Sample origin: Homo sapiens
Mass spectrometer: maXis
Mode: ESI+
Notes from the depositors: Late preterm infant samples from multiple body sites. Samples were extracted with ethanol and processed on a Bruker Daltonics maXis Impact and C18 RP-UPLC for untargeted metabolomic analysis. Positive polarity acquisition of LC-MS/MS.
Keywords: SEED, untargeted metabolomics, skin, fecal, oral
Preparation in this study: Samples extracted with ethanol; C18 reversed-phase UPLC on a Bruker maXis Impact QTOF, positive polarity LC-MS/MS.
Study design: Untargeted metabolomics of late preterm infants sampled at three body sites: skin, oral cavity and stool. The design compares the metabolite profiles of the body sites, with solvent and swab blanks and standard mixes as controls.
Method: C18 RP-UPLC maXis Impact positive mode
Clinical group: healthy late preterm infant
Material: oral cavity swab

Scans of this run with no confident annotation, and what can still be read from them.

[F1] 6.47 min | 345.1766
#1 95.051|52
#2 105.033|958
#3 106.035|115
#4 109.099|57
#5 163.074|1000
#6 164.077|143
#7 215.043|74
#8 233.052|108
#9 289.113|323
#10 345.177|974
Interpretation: Tentative composition C15H31NaO5P+. A better scan would help confirm this. Confidence 0.72.
Structure candidates for C15H31O5P [M+Na]+, most likely first: butyl 3-dibutoxyphosphorylpropanoate, CCCCOC(=O)CCP(=O)(OCCCC)OCCCC 0.29; butyl 2-dibutoxyphosphorylpropanoate, CCCCOC(=O)C(C)P(=O)(OCCCC)OCCCC 0.04; none of these 0.67
Fragment ions: 95.051: C6H7O+; 105.033: C7H5O+; 215.043: C7H13NaO4P+; 233.052: C7H15NaO5P+; 345.177: precursor

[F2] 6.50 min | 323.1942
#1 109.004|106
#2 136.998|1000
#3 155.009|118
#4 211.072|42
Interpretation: Tentative formulas, best first: C17H27N2O4+ (72% of fragment height).

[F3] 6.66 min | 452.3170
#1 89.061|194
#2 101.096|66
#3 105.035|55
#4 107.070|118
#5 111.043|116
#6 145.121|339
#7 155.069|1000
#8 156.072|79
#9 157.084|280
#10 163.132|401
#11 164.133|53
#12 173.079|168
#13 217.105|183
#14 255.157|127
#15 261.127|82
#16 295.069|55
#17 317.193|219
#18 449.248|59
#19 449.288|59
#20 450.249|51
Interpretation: [M+NH4]+ of C22H42O8; best candidate, uncertain: Bis[2-(2-butoxyethoxy)ethyl] hexandioate, CCCCOCCOCCOC(=O)CCCCC(=O)OCCOCCOCCCC. Confidence 0.67.
Structure candidates for C22H42O8 [M+NH4]+, most likely first: Bis[2-(2-butoxyethoxy)ethyl] hexandioate, CCCCOCCOCCOC(=O)CCCCC(=O)OCCOCCOCCCC 0.67; bis[2-[2-(2-methylpropoxy)ethoxy]ethyl] hexanedioate, CC(C)COCCOCCOC(=O)CCCCC(=O)OCCOCCOCC(C)C 0.05; none of these 0.28
Fragment ions: 89.061: C4H9O2+; 101.096: C6H13O+; 105.035: C7H5O+; 107.070: C4H11O3+; 111.043: C6H7O2+; 145.121: C8H17O2+; 155.069: C8H11O3+; 157.084: C8H13O3+; 163.132: C8H19O3+; 217.105: C10H17O5+

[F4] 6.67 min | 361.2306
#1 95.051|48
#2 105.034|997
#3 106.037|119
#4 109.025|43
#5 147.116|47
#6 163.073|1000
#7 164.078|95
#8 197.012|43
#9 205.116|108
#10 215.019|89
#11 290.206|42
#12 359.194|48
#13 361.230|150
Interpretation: Tentative composition C20H34NaO4+. Confidence 0.73.
Fragment ions: 105.034: C7H5O+; 109.025: C4H6NaO2+

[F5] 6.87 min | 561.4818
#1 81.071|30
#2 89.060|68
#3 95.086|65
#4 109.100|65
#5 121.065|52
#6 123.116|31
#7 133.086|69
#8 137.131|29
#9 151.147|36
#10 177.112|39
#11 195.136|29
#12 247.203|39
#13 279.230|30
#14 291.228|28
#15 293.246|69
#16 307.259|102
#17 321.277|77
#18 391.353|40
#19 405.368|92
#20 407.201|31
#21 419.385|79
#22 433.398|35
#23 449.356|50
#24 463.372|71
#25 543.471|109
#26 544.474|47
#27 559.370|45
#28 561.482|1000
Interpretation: The ion is C36H65O4+. A better scan would help confirm this. Confidence 0.97.
Fragment ions: 81.071: C6H9+; 95.086: C7H11+; 109.100: C8H13+; 121.065: C8H9O+; 123.116: C9H15+; 137.131: C10H17+; 151.147: C11H19+; 247.203: C17H27O+; 279.230: C18H31O2+; 293.246: C19H33O2+; 321.277: C21H37O2+; 391.353: C26H47O2+; 405.368: C27H49O2+; 419.385: C28H51O2+; 561.482: precursor

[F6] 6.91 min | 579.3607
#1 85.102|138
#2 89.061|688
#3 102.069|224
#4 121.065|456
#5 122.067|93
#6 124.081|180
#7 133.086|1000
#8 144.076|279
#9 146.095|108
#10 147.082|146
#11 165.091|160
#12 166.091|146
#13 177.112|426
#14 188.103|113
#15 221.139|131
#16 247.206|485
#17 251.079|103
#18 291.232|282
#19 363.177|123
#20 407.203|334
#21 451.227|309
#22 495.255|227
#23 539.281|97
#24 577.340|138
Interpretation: Small ions: 89.061 C4H9O2+, 85.102 C6H13+. Often a marker: 89.061 (polyethylene glycol unit); isomers are possible.

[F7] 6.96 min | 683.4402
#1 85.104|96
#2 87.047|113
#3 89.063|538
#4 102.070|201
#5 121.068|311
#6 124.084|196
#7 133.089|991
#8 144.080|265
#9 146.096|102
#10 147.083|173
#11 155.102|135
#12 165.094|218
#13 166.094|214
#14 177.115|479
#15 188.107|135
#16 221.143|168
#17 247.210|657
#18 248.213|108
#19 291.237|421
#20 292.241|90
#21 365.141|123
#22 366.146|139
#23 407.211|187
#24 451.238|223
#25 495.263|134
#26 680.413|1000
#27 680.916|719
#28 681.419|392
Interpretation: Tentative composition C35H64NaO11+. A better scan would help confirm this.

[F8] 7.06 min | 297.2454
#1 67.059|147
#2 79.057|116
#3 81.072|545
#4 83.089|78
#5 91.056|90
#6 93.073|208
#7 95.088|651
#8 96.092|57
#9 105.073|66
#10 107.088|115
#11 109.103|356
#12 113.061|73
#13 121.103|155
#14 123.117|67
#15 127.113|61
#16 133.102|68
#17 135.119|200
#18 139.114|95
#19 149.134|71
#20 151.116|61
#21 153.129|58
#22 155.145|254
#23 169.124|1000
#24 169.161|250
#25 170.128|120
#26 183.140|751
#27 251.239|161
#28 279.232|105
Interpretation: The ion is C18H33O3+. A better scan would help confirm this. Much of the strong signal is not assigned to this ion.

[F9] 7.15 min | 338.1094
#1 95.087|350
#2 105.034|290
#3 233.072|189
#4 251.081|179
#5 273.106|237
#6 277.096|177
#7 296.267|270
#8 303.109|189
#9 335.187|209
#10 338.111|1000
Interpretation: Tentative composition C18H18NaO5+. The selected precursor is its M+1 isotope peak.

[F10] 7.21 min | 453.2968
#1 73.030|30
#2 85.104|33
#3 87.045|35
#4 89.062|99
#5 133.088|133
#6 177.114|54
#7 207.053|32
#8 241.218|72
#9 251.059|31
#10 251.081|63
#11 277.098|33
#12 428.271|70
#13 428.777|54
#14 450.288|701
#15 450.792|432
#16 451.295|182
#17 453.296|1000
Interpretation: Tentative composition C27H42NaO4+. This ion alone may not settle the call. Much of the strong signal is not assigned to this ion.

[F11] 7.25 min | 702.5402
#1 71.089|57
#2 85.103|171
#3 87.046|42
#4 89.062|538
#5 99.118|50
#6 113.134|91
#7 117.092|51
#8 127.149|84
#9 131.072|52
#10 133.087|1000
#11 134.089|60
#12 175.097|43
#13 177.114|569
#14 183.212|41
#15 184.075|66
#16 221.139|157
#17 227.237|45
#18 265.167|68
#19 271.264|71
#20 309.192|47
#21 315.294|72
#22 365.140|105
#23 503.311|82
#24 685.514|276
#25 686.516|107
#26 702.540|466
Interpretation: Tentatively CCCCCCCCCCCCCOCCOCCOCCOCCOCCOCCOCCOCCOCCOCCOCCO or a related isomer (C35H72O12, [M+NH4]+). Likely class: Organooxygen compounds. A better scan would help confirm this. Confidence 0.51.
Structure candidates for C35H72O12 [M+NH4]+, most likely first: CCCCCCCCCCCCCOCCOCCOCCOCCOCCOCCOCCOCCOCCOCCOCCO 0.37; CC(C)CCCCCCCCCCOCCOCCOCCOCCOCCOCCOCCOCCOCCOCCOCCO 0.06; none of these 0.57
Fragment ions: 87.046: C4H7O2+; 89.062: C4H9O2+; 99.118: C7H15+; 113.134: C8H17+; 117.092: C6H13O2+; 127.149: C9H19+; 131.072: C6H11O3+; 133.087: C6H13O3+; 175.097: C8H15O4+; 177.114: C8H17O4+; 183.212: C13H27+; 184.075: C12H10NO+; 221.139: C10H21O5+; 227.237: C15H31O+; 265.167: C12H25O6+; 271.264: C17H35O2+; 309.192: C14H29O7+; 503.311: C22H47O12+; 685.514: C35H73O12+ loss of NH3; 702.540: precursor

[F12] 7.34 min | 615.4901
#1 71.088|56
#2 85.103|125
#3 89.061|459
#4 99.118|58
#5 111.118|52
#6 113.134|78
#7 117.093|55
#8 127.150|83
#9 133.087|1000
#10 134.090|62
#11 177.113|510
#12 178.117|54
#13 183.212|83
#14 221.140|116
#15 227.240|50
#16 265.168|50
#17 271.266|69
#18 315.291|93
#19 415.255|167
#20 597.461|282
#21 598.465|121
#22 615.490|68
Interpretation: Small ions: 127.150 C9H19+, 113.134 C8H17+, 111.118 C8H15+, 99.118 C7H15+, 89.061 C4H9O2+, 85.103 C6H13+. Often a marker: 89.061 (polyethylene glycol unit); isomers are possible.

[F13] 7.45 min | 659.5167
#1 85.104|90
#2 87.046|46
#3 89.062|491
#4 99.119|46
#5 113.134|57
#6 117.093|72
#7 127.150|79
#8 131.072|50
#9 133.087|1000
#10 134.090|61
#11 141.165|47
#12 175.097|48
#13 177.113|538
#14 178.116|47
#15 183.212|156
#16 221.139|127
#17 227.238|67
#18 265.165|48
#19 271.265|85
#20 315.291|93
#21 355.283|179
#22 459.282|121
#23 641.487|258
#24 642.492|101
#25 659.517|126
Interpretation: Tentative composition C39H72NaO6+.
Fragment ions: 87.046: C4H7O2+; 113.134: C8H17+; 117.093: C6H13O2+; 127.150: C9H19+; 131.072: C6H11O3+; 141.165: C10H21+; 175.097: C8H15O4+; 183.212: C13H27+; 227.238: C15H31O+; 265.165: C12H25O6+; 271.265: C17H35O2+; 315.291: C19H39O3+; 659.517: precursor

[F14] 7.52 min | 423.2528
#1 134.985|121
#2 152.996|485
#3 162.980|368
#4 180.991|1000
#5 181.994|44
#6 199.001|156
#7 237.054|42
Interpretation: Tentative composition C20H40O7P+. A better scan would help confirm this. Confidence 0.73.
Structure candidates for C20H39O7P [M+H]+, most likely first: dibutyl 2-dibutoxyphosphorylbutanedioate, CCCCOC(=O)CC(C(=O)OCCCC)P(=O)(OCCCC)OCCCC 0.33; none of these 0.67
Fragment ions: 134.985: C3H4O4P+; 152.996: C3H6O5P+; 162.980: C4H4O5P+; 180.991: C4H6O6P+; 237.054: C8H14O6P+

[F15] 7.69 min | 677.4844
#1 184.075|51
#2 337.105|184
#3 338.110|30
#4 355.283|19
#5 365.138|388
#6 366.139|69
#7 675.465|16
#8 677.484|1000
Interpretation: Tentative composition C34H70NaO11+. This ion alone may not settle the call.

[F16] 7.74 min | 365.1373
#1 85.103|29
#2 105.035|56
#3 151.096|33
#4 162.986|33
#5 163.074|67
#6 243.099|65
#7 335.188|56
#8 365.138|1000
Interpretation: C20H22NaO5+; most likely C20H22O5 as [M+Na]+. No structure assigned. A better scan would help confirm this. Confidence 0.84.
Structure candidates for C20H22O5 [M+Na]+, most likely first: Di(propylene glycol) dibenzoate, CC(COCC(C)OC(=O)c1ccccc1)OC(=O)c1ccccc1 0.23; 2-(2-benzoyloxypropoxy)propyl benzoate, CC(COC(=O)c1ccccc1)OCC(C)OC(=O)c1ccccc1 0.16; 3-(3-benzoyloxypropoxy)propyl benzoate, O=C(OCCCOCCCOC(=O)c1ccccc1)c1ccccc1 0.12; 2-(1-benzoyloxypropan-2-yloxy)propyl benzoate, CC(COC(=O)c1ccccc1)OC(C)COC(=O)c1ccccc1 0.05; none of these 0.44
Fragment ions: 85.103: C6H13+; 105.035: C7H5O+; 151.096: C6H15O4+; 365.138: precursor

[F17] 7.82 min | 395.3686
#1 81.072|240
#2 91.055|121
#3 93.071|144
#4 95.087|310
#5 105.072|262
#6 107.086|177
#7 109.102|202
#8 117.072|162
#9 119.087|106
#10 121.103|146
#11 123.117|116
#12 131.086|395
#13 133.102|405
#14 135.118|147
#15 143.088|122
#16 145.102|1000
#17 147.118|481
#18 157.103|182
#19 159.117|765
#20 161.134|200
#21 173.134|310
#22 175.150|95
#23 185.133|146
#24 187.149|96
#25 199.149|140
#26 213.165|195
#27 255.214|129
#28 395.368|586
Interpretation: C29H47+; most likely C29H50O2 as [M+H-2H2O]+. No structure assigned. Confidence 0.90.
Fragment ions: 91.055: C7H7+; 93.071: C7H9+; 95.087: C7H11+; 107.086: C8H11+; 109.102: C8H13+; 117.072: C9H9+; 119.087: C9H11+; 121.103: C9H13+; 123.117: C9H15+; 131.086: C10H11+; 133.102: C10H13+; 135.118: C10H15+; 145.102: C11H13+; 147.118: C11H15+; 159.117: C12H15+; 161.134: C12H17+; 173.134: C13H17+; 175.150: C13H19+; 185.133: C14H17+; 187.149: C14H19+; 199.149: C15H19+; 213.165: C16H21+; 255.214: C19H27+; 395.368: precursor

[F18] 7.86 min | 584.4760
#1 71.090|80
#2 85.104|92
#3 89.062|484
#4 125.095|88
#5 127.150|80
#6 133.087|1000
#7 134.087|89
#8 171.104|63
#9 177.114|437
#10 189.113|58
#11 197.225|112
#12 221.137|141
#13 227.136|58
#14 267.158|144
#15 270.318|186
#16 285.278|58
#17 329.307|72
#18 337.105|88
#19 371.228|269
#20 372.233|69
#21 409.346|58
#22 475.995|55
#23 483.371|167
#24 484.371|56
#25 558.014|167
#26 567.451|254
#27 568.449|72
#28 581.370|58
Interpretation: Tentatively CCCCCCCCCCCCCCOCCOCCOCCOCCOCCOCCOCCOCCO or a related isomer (C30H62O9, [M+NH4]+). A better scan would help confirm this. Confidence 0.55.
Structure candidates for C30H62O9 [M+NH4]+, most likely first: CCCCCCCCCCCCCCOCCOCCOCCOCCOCCOCCOCCOCCO 0.55; none of these 0.45
Fragment ions: 125.095: C8H13O+; 127.150: C9H19+; 133.087: C6H13O3+; 177.114: C8H17O4+; 189.113: C9H17O4+; 197.225: C14H29+; 221.137: C10H21O5+; 267.158: C15H23O4+; 270.318: C18H40N+; 285.278: C18H37O2+; 371.228: C16H35O9+; 567.451: C30H63O9+ loss of NH3; 568.449: C29H62NO9+ loss of CH4

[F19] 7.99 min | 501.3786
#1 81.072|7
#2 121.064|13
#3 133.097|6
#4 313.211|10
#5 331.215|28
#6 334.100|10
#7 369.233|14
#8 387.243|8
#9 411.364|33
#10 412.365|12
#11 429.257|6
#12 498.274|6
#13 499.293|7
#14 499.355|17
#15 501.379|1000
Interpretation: Tentative composition C26H54NaO7+. This ion alone may not settle the call.
